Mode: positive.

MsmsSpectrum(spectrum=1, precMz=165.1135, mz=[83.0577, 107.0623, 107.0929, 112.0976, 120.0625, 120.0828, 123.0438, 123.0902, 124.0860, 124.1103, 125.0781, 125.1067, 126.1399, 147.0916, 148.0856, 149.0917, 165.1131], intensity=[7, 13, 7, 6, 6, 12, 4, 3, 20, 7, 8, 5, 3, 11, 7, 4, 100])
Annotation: Ion formula probably C8H13N4+. RT 14.7 min.

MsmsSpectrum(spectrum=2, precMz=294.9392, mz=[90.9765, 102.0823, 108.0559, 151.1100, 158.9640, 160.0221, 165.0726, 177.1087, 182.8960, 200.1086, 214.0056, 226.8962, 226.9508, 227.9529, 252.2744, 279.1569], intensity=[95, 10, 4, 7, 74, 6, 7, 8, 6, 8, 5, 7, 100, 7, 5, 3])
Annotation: Reads as salt cluster ion (C4O4F6Na3+). RT 14.6 min.

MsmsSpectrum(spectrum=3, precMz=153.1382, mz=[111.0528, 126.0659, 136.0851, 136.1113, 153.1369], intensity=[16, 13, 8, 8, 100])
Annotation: The ion is C9H17N2+. A better scan would help confirm this. RT 14.5 min.

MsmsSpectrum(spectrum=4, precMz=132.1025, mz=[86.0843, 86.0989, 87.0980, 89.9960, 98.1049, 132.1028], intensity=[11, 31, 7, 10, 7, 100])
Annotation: The ion is C6H14NO2+. RT 13.8 min.

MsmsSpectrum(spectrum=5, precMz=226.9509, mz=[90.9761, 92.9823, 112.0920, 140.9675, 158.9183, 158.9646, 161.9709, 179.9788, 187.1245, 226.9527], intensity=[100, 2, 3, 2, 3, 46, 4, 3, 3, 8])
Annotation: Reads as salt cluster ion (C3HO4F3Na3+). A better scan would help confirm this. RT 14.5 min.

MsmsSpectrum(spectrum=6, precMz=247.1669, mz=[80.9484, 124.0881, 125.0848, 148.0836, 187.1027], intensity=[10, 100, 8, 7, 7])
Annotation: Ion formula probably C12H19N6+. A better scan would help confirm this. RT 14.6 min.
Fragment ions: 124.0881: C6H10N3+

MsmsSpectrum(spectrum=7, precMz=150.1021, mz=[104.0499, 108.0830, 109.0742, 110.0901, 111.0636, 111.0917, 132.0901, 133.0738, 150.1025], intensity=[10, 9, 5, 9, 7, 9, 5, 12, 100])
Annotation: Ion formula probably C8H12N3+. RT 14.7 min.

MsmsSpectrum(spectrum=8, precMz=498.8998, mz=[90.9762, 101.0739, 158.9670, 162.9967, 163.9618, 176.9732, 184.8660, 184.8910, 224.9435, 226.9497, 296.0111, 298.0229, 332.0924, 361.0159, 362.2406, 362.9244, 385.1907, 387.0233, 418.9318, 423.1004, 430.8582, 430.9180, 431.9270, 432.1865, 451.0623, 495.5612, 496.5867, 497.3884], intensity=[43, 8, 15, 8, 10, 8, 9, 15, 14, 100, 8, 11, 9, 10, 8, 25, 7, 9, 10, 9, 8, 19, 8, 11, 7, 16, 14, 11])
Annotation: Reads as inorganic or metal-containing ion. A better scan would help confirm this. RT 14.6 min.

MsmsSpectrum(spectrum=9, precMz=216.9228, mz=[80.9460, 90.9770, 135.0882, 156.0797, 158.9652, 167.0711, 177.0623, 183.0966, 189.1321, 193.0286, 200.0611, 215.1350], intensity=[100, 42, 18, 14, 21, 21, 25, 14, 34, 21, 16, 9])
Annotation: Ion formula probably C5H4Cl3O3+. A better scan would help confirm this. Some main peaks are unassigned, so the spectrum may be mixed. RT 14.6 min.

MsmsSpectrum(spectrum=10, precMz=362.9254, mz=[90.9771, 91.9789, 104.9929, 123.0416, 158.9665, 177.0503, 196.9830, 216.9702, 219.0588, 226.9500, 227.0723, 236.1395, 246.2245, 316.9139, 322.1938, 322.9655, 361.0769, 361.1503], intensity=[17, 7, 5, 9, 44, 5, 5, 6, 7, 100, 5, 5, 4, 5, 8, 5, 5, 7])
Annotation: Reads as inorganic or metal-containing ion. RT 14.4 min.

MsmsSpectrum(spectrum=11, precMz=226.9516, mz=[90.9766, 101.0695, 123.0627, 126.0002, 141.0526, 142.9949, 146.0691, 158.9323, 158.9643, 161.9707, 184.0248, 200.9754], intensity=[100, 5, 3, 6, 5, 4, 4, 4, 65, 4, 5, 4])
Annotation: Reads as inorganic or metal-containing ion. RT 14.2 min.

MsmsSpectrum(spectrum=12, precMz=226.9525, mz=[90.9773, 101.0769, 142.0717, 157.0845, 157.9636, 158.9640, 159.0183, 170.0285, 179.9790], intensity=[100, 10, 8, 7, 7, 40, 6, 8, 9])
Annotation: Reads as inorganic or metal-containing ion. RT 13.7 min.

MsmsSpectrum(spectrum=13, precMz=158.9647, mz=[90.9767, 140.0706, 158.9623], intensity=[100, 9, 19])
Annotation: Reads as salt cluster ion (C2H2O4Na3+). A better scan would help confirm this. RT 13.7 min.

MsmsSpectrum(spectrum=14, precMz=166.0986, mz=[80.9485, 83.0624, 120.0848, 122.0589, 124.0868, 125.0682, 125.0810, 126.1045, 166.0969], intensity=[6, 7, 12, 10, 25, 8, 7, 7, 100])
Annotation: Ion formula probably C8H12N3O+. A better scan would help confirm this. RT 13.8 min.

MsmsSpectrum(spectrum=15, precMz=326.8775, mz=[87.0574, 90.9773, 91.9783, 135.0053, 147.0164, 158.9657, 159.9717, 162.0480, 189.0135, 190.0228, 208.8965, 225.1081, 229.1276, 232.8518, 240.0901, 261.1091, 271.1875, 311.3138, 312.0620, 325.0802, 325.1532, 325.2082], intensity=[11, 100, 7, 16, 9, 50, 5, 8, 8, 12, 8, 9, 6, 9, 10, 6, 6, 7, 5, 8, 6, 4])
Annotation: Reads as inorganic or metal-containing ion. A better scan would help confirm this. RT 14.4 min.

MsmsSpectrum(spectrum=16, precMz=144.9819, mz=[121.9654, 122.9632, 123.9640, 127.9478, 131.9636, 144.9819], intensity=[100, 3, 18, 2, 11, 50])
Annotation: Reads as inorganic or metal-containing ion. RT 14.6 min.

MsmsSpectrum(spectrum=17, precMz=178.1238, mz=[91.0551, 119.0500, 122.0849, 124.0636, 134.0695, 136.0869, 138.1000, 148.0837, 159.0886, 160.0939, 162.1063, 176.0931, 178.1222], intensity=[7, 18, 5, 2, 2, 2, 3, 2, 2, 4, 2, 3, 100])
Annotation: Ion formula probably C11H16NO+. RT 14.7 min.
Fragment ions: 178.1222: C11H16NO+ (precursor); 119.0500: C8H7O+ loss of C3H9N; 91.0551: C7H7+ loss of C4H9NO

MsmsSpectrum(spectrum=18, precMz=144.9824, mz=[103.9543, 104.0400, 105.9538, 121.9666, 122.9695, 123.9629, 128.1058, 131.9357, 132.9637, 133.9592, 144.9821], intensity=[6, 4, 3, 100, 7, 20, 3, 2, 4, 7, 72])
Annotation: Reads as inorganic or metal-containing ion. RT 14.0 min.

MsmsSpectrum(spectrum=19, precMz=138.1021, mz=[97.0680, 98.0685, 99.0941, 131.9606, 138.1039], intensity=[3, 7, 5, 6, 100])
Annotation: Ion formula probably C7H12N3+. RT 14.6 min.

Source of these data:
Organism or sample type: Mus musculus
MS platform: maXis
This injection: strain: C57Bl/6; treatment: high-fat diet; time: 11 months; material: feces; extract: ethanol-water (9:1); genotype: Cd8a knockout; antibiotics: ampicillin, vancomycin, neomycin, metronidazole; method: reverse phase C18, ESI positive, maXis Impact HD; health: NASH, obesity, HCC,CD8KO, ABX
Project: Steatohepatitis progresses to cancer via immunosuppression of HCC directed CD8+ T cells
